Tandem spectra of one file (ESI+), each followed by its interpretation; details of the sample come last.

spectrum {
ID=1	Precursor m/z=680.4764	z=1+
495.264  100 (C30H40O4P+)
551.326  74 (C34H48O4P+)
607.389  20 (C38H56O4P+)
439.201  12 (C26H32O4P+)
57.070  1
}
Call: Tentatively Tris(2,4-di-tert-butylphenyl)phosphate, CC(C)(C)c1ccc(OP(=O)(Oc2ccc(C(C)(C)C)cc2C(C)(C)C)Oc2ccc(C(C)(C)C)cc2C(C)(C)C)c(C(C)(C)C)c1 (C42H63O4P, [M+NH4]+). Likely class: Organic phosphoric acids and derivatives. Confidence 0.63. Elutes at 21.6 min.
Chance of each structure for C42H63O4P [M+NH4]+: Tris(2,4-di-tert-butylphenyl)phosphate, CC(C)(C)c1ccc(OP(=O)(Oc2ccc(C(C)(C)C)cc2C(C)(C)C)Oc2ccc(C(C)(C)C)cc2C(C)(C)C)c(C(C)(C)C)c1 63% | not listed 37%

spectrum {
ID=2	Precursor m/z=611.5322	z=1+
115.086  100 (C5H11N2O+)
70.065  27 (C4H8N+)
337.283  14 (C20H37N2O2+)
351.298  10
116.070  8 (C5H10NO2+)
355.294  7 (C20H39N2O3+)
369.311  7 (C21H41N2O3+)
338.267  6
319.273  6 (C20H35N2O+)
333.289  4 (C21H37N2O+)
133.097  4
352.284  4
371.324  3
159.076  3
141.065  2
91.057  1
237.221  1
611.532  1 (precursor)
123.117  1
81.070  1
157.097  1
355.068  1
}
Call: Ion C36H71N2O5+, likely [M+H]+ of C36H70N2O5; structure open. Likely class: Carboxylic acids and derivatives. Confidence 1.00. Elutes at 21.6 min.
Chance of each structure for C36H70N2O5 [M+H]+: CCCCCCCCCCCCCCCC(=O)OC(CCCCCCC)CCCCCCC(=O)NC(CCCN)C(=O)O 9% | CCCCCCCCCCCCCC(CC(=O)NC(CCCN)C(=O)O)OC(=O)CCCCCCCCCCCC(C)C (in silico) 4% | not listed 87%

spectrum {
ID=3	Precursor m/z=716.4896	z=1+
522.450  100 (C32H60NO4+)
324.325  20 (C21H42NO+)
306.314  19 (C21H40N+)
504.439  16 (C32H58NO3+)
216.159  12 (C11H22NO3+)
171.137  9 (C10H19O2+)
198.148  5 (C11H20NO2+)
60.045  5
135.116  4
184.073  3
81.070  3
294.314  3
95.086  3
97.101  2
67.055  2
109.101  2
83.086  2
69.070  2
163.112  2
188.164  2
121.101  2
170.153  2
}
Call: Tentative composition C38H70NO11+. The call may need more than this one scan. Confidence 0.50. Elutes at 21.7 min.

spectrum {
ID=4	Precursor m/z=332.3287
332.330  100 (precursor)
98.984  17
91.054  16 (C7H7+)
240.268  16 (C16H34N+)
58.065  4 (C3H8N+)
58.063  1
67.897  1
}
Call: [M]+ of C23H42N: Benzyl-dimethyl-tetradecylammonium, CCCCCCCCCCCCCC[N+](C)(C)Cc1ccccc1, or an isomer much like it. Likely class: Benzene and substituted derivatives. Confidence 0.96. Elutes at 21.6 min.
Chance of each structure for C23H42N [M]+: Benzyl-dimethyl-tetradecylammonium, CCCCCCCCCCCCCC[N+](C)(C)Cc1ccccc1 96% | not listed 4%

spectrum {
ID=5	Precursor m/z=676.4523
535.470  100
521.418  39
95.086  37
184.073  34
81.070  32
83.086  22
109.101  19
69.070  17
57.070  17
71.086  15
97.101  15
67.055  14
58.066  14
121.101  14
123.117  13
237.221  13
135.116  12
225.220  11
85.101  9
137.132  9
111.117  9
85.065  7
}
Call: By mass alone: 137.132 C10H17+, 135.116 C10H15+, 123.117 C9H15+, 121.101 C9H13+, 111.117 C8H15+, 109.101 C8H13+, 97.101 C7H13+, 95.086 C7H11+, 85.101 C6H13+, 85.065 C5H9O+, 83.086 C6H11+, 81.070 C6H9+, 71.086 C5H11+, 69.070 C5H9+, 67.055 C5H7+, 58.066 C3H8N+. Tentative formulas, best first: C35H67NO9P+ 0.27. Elutes at 21.7 min.

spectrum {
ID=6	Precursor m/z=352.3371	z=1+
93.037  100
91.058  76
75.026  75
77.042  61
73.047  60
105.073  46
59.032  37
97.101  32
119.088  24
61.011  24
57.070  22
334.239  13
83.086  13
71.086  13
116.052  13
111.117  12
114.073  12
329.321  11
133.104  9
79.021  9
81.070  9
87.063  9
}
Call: By mass alone: 111.117 C8H15+, 97.101 C7H13+, 83.086 C6H11+, 81.070 C6H9+, 71.086 C5H11+, 57.070 C4H9+. Elutes at 21.6 min.

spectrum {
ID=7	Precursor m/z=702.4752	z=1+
508.434  100 (C31H58NO4+)
228.195  19 (C13H26NO2+)
210.184  17 (C13H24NO+)
490.423  15 (C31H56NO3+)
95.086  7 (C7H11+)
81.070  5 (C6H9+)
109.101  4 (C8H13+)
60.045  4 (C2H6NO+)
83.086  4 (C6H11+)
561.487  4
97.101  3
298.272  3
198.184  3
67.055  3
253.251  3
123.116  3
69.070  2
93.070  2
235.241  2
246.206  2
137.132  2
111.117  2
}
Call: Tentative composition C37H68NO11+. Confidence 0.61. Elutes at 21.7 min.

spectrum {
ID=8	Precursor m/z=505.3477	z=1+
505.352  100 (precursor)
195.099  37 (C9H16NaO3+)
251.124  18 (C12H20NaO4+)
299.181  17
349.162  16 (C17H26NaO6+)
67.896  5
171.177  4
}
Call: Tentative composition C28H50NaO6+. Confidence 0.53. Elutes at 21.6 min.

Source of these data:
Source: Polaribacter dokdonensis
Acquired on: Q Exactive Plus
Study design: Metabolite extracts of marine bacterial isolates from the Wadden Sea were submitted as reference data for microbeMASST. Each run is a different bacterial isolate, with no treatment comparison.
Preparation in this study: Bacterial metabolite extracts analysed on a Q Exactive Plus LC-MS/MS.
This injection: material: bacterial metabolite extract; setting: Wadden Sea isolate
Project: microbeMASST submission MPI Bremen
